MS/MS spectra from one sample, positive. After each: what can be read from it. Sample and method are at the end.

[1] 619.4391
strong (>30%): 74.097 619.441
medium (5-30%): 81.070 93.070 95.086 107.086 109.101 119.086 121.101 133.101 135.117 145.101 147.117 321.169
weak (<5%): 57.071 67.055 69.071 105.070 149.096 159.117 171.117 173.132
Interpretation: Tentative composition C31H64NaO10+. This ion alone may not settle the call. Estimated probability 0.54. Retention time: 9.8 min.
Peak formulas, by exact mass: 57.071 = C4H9+; 67.055 = C5H7+; 69.071 = C5H9+; 81.070 = C6H9+; 93.070 = C7H9+; 95.086 = C7H11+; 105.070 = C8H9+; 107.086 = C8H11+; 109.101 = C8H13+; 119.086 = C9H11+; 619.441 = C31H64NaO10+ (precursor)

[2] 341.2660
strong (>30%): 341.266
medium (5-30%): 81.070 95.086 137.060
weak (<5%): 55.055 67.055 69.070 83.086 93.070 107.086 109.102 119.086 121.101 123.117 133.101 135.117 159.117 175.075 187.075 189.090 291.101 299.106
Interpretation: C18H38NaO4+; most likely C18H38O4 as [M+Na]+. No structure assigned. This ion alone may not settle the call. Estimated probability 0.85. Retention time: 9.7 min.
Peak formulas, by exact mass: 55.055 = C4H7+; 67.055 = C5H7+; 69.070 = C5H9+; 81.070 = C6H9+; 83.086 = C6H11+; 93.070 = C7H9+; 95.086 = C7H11+; 107.086 = C8H11+; 109.102 = C8H13+; 119.086 = C9H11+; 123.117 = C9H15+; 341.266 = C18H38NaO4+ (precursor)

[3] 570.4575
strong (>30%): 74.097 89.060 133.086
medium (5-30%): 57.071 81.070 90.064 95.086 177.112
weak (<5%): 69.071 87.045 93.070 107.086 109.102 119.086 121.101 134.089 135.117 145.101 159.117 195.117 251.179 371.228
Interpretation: Tentative composition C29H64NO9+. Class: Organooxygen compounds. Estimated probability 0.83. Retention time: 9.8 min.
Peak formulas, by exact mass: 57.071 = C4H9+; 81.070 = C6H9+; 87.045 = C4H7O2+; 89.060 = C4H9O2+; 95.086 = C7H11+; 107.086 = C8H11+; 109.102 = C8H13+; 119.086 = C9H11+; 177.112 = C8H17O4+

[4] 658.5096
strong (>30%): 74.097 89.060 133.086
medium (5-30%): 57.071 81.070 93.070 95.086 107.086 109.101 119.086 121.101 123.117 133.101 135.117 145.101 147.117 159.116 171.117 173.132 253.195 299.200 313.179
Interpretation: Tentative composition C33H72NO11+. This scan alone may not settle the call. Estimated probability 0.73. Retention time: 9.8 min.
Peak formulas, by exact mass: 57.071 = C4H9+; 81.070 = C6H9+; 89.060 = C4H9O2+; 93.070 = C7H9+; 95.086 = C7H11+; 107.086 = C8H11+; 109.101 = C8H13+; 119.086 = C9H11+; 123.117 = C9H15+; 253.195 = C19H25+; 313.179 = C20H25O3+

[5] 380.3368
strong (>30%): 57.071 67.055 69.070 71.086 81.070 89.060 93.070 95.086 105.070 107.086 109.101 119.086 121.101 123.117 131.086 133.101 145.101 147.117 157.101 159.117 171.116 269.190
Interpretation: The ion is C20H46NO5+. Class: Organooxygen compounds. This scan alone may not settle the call. Estimated probability 0.97. Retention time: 9.7 min.
Peak formulas, by exact mass: 57.071 = C4H9+; 67.055 = C5H7+; 69.070 = C5H9+; 71.086 = C5H11+; 81.070 = C6H9+; 93.070 = C7H9+; 95.086 = C7H11+; 105.070 = C8H9+; 107.086 = C8H11+; 109.101 = C8H13+; 119.086 = C9H11+; 123.117 = C9H15+

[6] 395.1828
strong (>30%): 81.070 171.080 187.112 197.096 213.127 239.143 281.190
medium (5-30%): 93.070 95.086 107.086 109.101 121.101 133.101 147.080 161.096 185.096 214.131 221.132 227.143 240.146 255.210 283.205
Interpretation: C22H28NaO5+; most likely C22H28O5 as [M+Na]+. No structure assigned. This scan alone may not settle the call. Estimated probability 0.73. Retention time: 9.8 min.
Peak formulas, by exact mass: 81.070 = C6H9+; 93.070 = C7H9+; 95.086 = C7H11+; 107.086 = C8H11+; 109.101 = C8H13+; 161.096 = C11H13O+; 171.080 = C12H11O+; 185.096 = C13H13O+; 187.112 = C13H15O+; 197.096 = C14H13O+ (C8H15NaO4 lost); 213.127 = C15H17O+ (C7H11NaO4 lost); 221.132 = C17H17+ (C5H11NaO5 lost); 227.143 = C16H19O+ (C6H9NaO4 lost); 239.143 = C17H19O+ (C5H9NaO4 lost); 281.190 = C20H25O+ (C2H3NaO4 lost)

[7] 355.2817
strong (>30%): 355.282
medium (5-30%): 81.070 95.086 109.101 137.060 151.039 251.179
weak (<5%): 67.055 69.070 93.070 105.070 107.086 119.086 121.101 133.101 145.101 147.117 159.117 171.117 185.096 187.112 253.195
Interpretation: The ion is C19H40NaO4+. This ion alone may not settle the call. Retention time: 9.8 min.

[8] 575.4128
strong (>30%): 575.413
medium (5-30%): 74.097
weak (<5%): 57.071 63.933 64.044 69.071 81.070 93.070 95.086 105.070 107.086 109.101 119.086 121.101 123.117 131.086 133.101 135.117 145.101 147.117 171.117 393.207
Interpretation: Tentative composition C29H60NaO9+. This ion alone may not settle the call. Retention time: 9.8 min.

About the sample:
Source given for the study: environmental samples
Instrument: Q Exactive HF
Preparation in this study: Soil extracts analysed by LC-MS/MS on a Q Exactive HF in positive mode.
Material: forest soil
Method: positive mode LC-MS/MS, Q Exactive HF
Setting: forest
Project: Tuebingen Forest Soil Meta-Metabolome
MassIVE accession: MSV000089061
